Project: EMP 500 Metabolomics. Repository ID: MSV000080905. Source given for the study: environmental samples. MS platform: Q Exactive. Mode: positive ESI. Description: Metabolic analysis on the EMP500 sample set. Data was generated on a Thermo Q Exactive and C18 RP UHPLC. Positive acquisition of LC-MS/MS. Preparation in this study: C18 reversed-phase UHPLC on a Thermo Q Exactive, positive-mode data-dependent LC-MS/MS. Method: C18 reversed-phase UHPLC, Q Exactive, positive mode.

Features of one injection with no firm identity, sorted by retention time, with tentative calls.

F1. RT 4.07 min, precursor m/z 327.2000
73.0286 : 17 C3H5O2+; 80.9479 : 4; 81.0700 : 5 C6H9+; 87.0440 : 7 C4H7O2+; 89.0597 : 100 C4H9O2+ (*CCOCCO); 95.0855 : 5 C7H11+; 119.0856 : 4; 129.0700 : 4;
131.0855 : 5 C10H11+; 133.0858 : 53 C6H13O3+ (*CCOCCOCCO); 143.0853 : 4 C11H11+; 177.1121 : 12 C8H17O4+ (*CCOCCOCCOCCO); 207.1022 : 5; 283.1758 : 9 C12H27O7+
Which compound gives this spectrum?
Likely heptaethylene glycol, OCCOCCOCCOCCOCCOCCOCCO (C14H30O8, [M+H]+). Likely class: Organooxygen compounds.
Possible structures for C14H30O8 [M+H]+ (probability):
  heptaethylene glycol, OCCOCCOCCOCCOCCOCCOCCO: 0.71
  not listed: 0.29

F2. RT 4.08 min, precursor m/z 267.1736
73.0286 : 99; 89.0597 : 100; 105.0697 : 37 C8H9+; 119.0855 : 43 C9H11+; 133.0860 : 45; 133.1010 : 69 C10H13+; 171.1168 : 79 C13H15+; 184.1247 : 31 C14H16+•;
197.1323 : 28 C15H17+; 223.1479 : 29 C17H19+; 234.1400 : 82 C18H18+•; 239.1793 : 49 C18H23+; 249.1630 : 37 C19H21+; 267.1756 : 45 C19H23O+ (precursor)
Identity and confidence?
Ion formula C19H23O+; adduct and structure open.

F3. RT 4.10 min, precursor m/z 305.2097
111.0803 : 31 C7H11O+; 123.0801 : 10 C8H11O+; 135.0803 : 11 C9H11O+; 151.0752 : 11 C9H11O2+; 157.1013 : 12 C12H13+; 165.0909 : 100 C10H13O2+; 175.1117 : 10 C12H15O+; 189.1271 : 41 C13H17O+;
211.1320 : 11 C12H19O3+; 215.1431 : 9 C15H19O+; 217.1221 : 21 C14H17O2+; 221.1535 : 72 C14H21O2+; 249.1480 : 9 C15H21O3+; 305.2105 : 34 C19H29O3+ (precursor)
Which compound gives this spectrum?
C19H29O3+; most likely C19H28O3 as [M+H]+. No structure assigned.

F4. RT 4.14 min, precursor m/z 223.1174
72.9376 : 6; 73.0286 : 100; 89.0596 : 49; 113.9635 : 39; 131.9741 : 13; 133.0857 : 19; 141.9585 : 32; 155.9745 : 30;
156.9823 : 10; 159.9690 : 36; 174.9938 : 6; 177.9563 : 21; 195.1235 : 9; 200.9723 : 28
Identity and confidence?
[M+H]+ of C9H18O6; best candidate, uncertain: 2-[2-[2-(2-hydroxyethoxy)ethoxy]ethoxy]ethyl formate, O=COCCOCCOCCOCCO. Some main peaks are unassigned, so the spectrum may be mixed.

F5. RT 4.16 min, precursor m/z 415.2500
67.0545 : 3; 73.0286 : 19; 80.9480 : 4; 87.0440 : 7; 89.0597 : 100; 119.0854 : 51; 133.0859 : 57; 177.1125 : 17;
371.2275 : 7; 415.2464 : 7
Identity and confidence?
Formula candidates: C22H39O5S+ (score 0.25, explains 82%). Low-mass fragments fit 133.0859 C6H13O3+, 119.0854 C9H11+, 89.0597 C4H9O2+, 87.0440 C4H7O2+, 73.0286 C3H5O2+.

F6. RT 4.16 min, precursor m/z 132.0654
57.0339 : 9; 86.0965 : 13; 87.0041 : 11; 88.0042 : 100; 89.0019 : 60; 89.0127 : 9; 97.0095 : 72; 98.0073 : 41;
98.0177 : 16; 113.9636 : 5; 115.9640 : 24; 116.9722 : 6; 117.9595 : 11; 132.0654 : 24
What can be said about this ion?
Ion formula C5H10NO3+; adduct and structure open. This ion alone may not settle the call. Some main peaks are unassigned, so the spectrum may be mixed.

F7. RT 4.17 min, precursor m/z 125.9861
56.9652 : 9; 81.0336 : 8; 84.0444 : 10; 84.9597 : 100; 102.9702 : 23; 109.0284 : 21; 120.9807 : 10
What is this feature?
Probably not a sample metabolite as such: calcium adduct ion, CaC3H4NO2+.

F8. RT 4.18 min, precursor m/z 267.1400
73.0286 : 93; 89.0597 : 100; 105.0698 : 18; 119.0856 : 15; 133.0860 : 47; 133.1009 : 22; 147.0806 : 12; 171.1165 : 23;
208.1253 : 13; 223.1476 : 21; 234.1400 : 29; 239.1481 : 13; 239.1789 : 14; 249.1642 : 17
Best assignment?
Low-mass fragments fit 133.1009 C10H13+, 119.0856 C9H11+, 105.0698 C8H9+, 89.0597 C4H9O2+, 73.0286 C3H5O2+.

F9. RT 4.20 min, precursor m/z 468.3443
60.0811 : 4; 86.0965 : 11 C5H12N+; 104.1069 : 100 C5H14NO+; 124.9998 : 6 C2H6O4P+; 184.0732 : 13 C5H15NO4P+; 468.3445 : 15 C23H51NO6P+ (precursor)
Which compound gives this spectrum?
Probably LPC O-15:0, C23H50NO6P, as [M+H]+.

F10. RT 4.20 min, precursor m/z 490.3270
73.0287 : 6 C3H5O2+; 80.9482 : 11; 86.0965 : 34 C5H12N+; 104.1070 : 100 C5H14NO+; 351.2584 : 4; 431.2536 : 67 C20H41NaO6P+; 432.4951 : 4; 486.9076 : 5;
490.3283 : 19 C23H50NNaO6P+ (precursor)
What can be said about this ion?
A weak lead: LPC O-15:0, C23H50NO6P, [M+Na]+. A better scan would help confirm this.

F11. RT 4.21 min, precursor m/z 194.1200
58.0655 : 19 C3H8N+; 87.0441 : 2; 89.0597 : 21; 95.0492 : 3 C6H7O+; 107.0489 : 2; 133.0861 : 4; 135.0440 : 56 C8H7O2+; 167.0702 : 3;
194.1174 : 100 C11H16NO2+ (precursor)
What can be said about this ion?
C11H16NO2+; most likely C11H15NO2 as [M+H]+. No structure assigned.
Possible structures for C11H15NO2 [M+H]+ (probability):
  Butyl 4-aminobenzoate, CCCCOC(=O)c1ccc(N)cc1: 0.20
  pentyl pyridine-4-carboxylate, CCCCCOC(=O)c1ccncc1: 0.04
  not listed: 0.76

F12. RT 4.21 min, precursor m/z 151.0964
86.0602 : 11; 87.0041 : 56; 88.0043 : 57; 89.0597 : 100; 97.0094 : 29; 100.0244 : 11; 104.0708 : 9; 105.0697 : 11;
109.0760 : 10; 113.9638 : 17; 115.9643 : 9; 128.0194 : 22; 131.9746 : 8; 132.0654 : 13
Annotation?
Likely Triethylene glycol, OCCOCCOCCO (C6H14O4, [M+H]+). Some main peaks are unassigned, so the spectrum may be mixed.

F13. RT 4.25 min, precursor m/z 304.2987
58.0656 : 19 C3H8N+; 91.0542 : 54 C7H7+; 92.0574 : 2; 212.2372 : 29 C14H30N+; 213.2409 : 2; 304.2990 : 100 C21H38N+ (precursor)
What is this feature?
[M]+ of C21H38N; probably Benzododecinium, CCCCCCCCCCCC[N+](C)(C)Cc1ccccc1 or a near isomer. Likely class: Benzene and substituted derivatives.
Possible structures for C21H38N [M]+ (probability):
  Benzododecinium, CCCCCCCCCCCC[N+](C)(C)Cc1ccccc1: 0.70
  not listed: 0.30

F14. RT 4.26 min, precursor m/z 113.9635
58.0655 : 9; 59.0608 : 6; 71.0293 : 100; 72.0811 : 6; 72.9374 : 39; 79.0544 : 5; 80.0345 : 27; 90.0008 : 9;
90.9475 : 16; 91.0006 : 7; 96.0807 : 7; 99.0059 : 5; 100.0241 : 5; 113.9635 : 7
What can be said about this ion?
Not annotated.

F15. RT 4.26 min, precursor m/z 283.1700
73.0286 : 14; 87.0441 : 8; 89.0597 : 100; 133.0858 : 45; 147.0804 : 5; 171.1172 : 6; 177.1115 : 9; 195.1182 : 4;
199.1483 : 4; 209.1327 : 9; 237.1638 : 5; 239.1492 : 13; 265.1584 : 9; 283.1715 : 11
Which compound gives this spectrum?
Low-mass fragments fit 171.1172 C13H15+, 133.0858 C6H13O3+, 89.0597 C4H9O2+, 87.0441 C4H7O2+, 73.0286 C3H5O2+.

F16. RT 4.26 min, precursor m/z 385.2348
59.0607 : 12; 79.0542 : 3 C6H7+; 80.9480 : 13; 81.0699 : 3 C6H9+; 87.0441 : 14 C4H7O2+; 89.0596 : 8; 95.0855 : 3 C7H11+; 103.0388 : 3 C4H7O3+;
105.0695 : 7 C8H9+; 129.0538 : 3 C6H9O3+; 133.1011 : 3 C10H13+; 137.0594 : 10 C8H9O2+; 145.1006 : 2 C11H13+; 385.2346 : 100 C22H34NaO4+ (precursor)
Annotation?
Tentative composition C22H34NaO4+.

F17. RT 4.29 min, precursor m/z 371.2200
73.0287 : 8 C3H5O2+; 80.9479 : 3; 87.0441 : 4 C4H7O2+; 89.0597 : 53; 133.0858 : 29; 177.1117 : 7; 327.2014 : 4; 371.2191 : 100 C21H32NaO4+ (precursor)
Best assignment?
Tentative composition C21H32NaO4+. A better scan would help confirm this.
Possible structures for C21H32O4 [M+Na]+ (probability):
  [10]-Gingerdione, CCCCCCCCCC(=O)CC(=O)CCc1ccc(O)c(OC)c1: 0.08
  6-hydroxy-1-(4-hydroxy-3-methoxyphenyl)tetradec-4-en-3-one, CCCCCCCCC(O)C=CC(=O)CCc1ccc(O)c(OC)c1: 0.03
  not listed: 0.89

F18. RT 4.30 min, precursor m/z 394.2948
71.0857 : 12 C5H11+; 80.9482 : 8; 99.0803 : 13 C6H11O+; 105.0701 : 7 C8H9+; 121.0651 : 7 C8H9O+; 149.0962 : 7 C10H13O+; 153.0909 : 16 C9H13O2+; 163.1116 : 25 C11H15O+;
165.1274 : 100 C11H17O+; 166.1313 : 8; 205.1222 : 12 C13H17O2+; 233.1536 : 19 C15H21O2+; 313.2142 : 18; 331.2263 : 39 C21H31O3+
Identity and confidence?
C23H40NO4+; most likely C23H36O4 as [M+NH4]+. No structure assigned.
Possible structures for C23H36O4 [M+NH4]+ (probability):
  CCCCCc1cc(C)c(C=CC(=O)CCCCCCCC(=O)OCC)o1 (in silico): 0.10
  not listed: 0.90

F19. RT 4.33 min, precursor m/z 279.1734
80.9479 : 29; 81.0700 : 21 C6H9+; 95.0853 : 29 C7H11+; 109.1015 : 22 C8H13+; 131.0851 : 19 C10H11+; 149.0228 : 23; 167.0855 : 50 C13H11+; 195.0796 : 41 C14H11O+;
195.1167 : 42 C15H15+; 223.0754 : 88; 223.1111 : 21 C16H15O+; 251.0699 : 36; 251.1788 : 18 C19H23+; 279.1733 : 100 C20H23O+ (precursor)
Best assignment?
Ion formula C20H23O+; adduct and structure open. A better scan would help confirm this.

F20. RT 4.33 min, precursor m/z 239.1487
73.0286 : 16 C3H5O2+; 87.0439 : 4 C4H7O2+; 89.0597 : 100 C4H9O2+ (*CCOCCO); 133.0859 : 41 C6H13O3+ (*CCOCCOCCO); 151.0967 : 3; 177.1124 : 4; 195.1226 : 11 C8H19O5+; 239.1472 : 6 C10H23O6+ (precursor)
What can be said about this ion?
Likely pentaethylene glycol, OCCOCCOCCOCCOCCO (C10H22O6, [M+H]+). Likely class: Organooxygen compounds.
Possible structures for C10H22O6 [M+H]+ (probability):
  pentaethylene glycol, OCCOCCOCCOCCOCCO: 0.88
  not listed: 0.12

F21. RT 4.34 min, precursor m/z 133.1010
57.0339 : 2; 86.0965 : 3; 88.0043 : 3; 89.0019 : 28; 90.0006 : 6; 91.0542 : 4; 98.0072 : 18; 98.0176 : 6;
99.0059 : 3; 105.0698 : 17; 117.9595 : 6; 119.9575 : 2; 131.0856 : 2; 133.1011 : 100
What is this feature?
Precursor loses C2H4 to 105.0698, C3H6 to 91.0542. Low-mass fragments fit 131.0856 C10H11+, 105.0698 C8H9+, 91.0542 C7H7+.

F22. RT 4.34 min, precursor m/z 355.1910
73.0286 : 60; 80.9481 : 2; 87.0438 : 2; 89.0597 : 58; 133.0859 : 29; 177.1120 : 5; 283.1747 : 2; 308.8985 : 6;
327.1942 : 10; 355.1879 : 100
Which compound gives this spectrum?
Low-mass fragments fit 133.0859 C6H13O3+, 89.0597 C4H9O2+, 73.0286 C3H5O2+.

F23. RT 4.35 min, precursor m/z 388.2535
80.9479 : 8; 82.9451 : 3; 89.0597 : 100 C4H9O2+ (*CCOCCO); 117.0479 : 3; 133.0858 : 60 C6H13O3+ (*CCOCCOCCO); 137.0600 : 9 C8H9O2+; 138.0634 : 4; 165.1276 : 3;
177.1121 : 19 C8H17O4+ (*CCOCCOCCOCCO); 334.2453 : 11; 335.2498 : 3; 347.1255 : 8; 371.2274 : 19 C16H35O9+; 388.2549 : 12 C16H38NO9+ (precursor)
Which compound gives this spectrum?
Likely Octaethylene glycol, OCCOCCOCCOCCOCCOCCOCCOCCO (C16H34O9, [M+NH4]+). Likely class: Organooxygen compounds.
Possible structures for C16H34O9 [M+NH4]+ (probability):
  Octaethylene glycol, OCCOCCOCCOCCOCCOCCOCCOCCO: 0.87
  not listed: 0.13

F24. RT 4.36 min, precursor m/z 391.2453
57.0703 : 4 C4H9+; 71.0857 : 5 C5H11+; 149.0233 : 32 C8H5O3+; 167.0338 : 4 C8H7O4+; 391.2454 : 100 C21H36NaO5+ (precursor)
Annotation?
C21H36NaO5+; most likely C21H36O5 as [M+Na]+. No structure assigned. A better scan would help confirm this.

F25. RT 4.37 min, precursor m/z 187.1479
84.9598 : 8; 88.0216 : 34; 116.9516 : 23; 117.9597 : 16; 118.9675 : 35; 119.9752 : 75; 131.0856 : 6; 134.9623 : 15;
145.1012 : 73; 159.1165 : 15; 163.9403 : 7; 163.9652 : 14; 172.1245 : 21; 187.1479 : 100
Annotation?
Tentative composition C14H19+.

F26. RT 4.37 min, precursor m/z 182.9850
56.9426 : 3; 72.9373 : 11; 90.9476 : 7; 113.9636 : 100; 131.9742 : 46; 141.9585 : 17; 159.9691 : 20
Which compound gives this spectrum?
Reads as inorganic or metal-containing ion.

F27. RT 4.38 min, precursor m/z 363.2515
57.0703 : 16 C4H9+; 79.0543 : 4 C6H7+; 81.0702 : 4 C6H9+; 91.0540 : 4 C7H7+; 95.0855 : 5 C7H11+; 105.0699 : 12 C8H9+; 119.0855 : 5 C9H11+; 133.1012 : 4 C10H13+;
145.1012 : 4 C11H13+; 147.0806 : 4 C10H11O+; 149.0232 : 12 C8H5O3+; 169.1021 : 3 C13H13+; 173.1322 : 4 C13H17+; 363.2509 : 100 C22H35O4+ (precursor)
Which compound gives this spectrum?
Tentative composition C22H35O4+.

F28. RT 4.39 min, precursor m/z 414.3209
73.0287 : 6 C3H5O2+; 87.0439 : 29 C4H7O2+; 89.0597 : 100; 109.1014 : 4; 118.9400 : 3; 119.0851 : 5 C9H11+; 121.1012 : 4 C9H13+; 133.0857 : 42;
177.1118 : 9; 395.2250 : 4; 397.3077 : 15; 406.6578 : 4
Identity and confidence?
Tentative composition C23H44NO5+.
Possible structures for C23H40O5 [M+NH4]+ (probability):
  nonoxynol 4, CCCCCCCCCc1ccc(OCCOCCOCCOCCO)cc1: 0.17
  not listed: 0.83

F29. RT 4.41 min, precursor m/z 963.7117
86.0964 : 8 C5H12N+; 104.1068 : 100 C5H14NO+; 124.9997 : 4 C2H6O4P+; 184.0732 : 10 C5H15NO4P+; 482.3601 : 36 C24H53NO6P+; 483.3633 : 3
Which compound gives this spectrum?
Tentative composition C48H105N2O12P2+. Likely class: Glycerophospholipids.
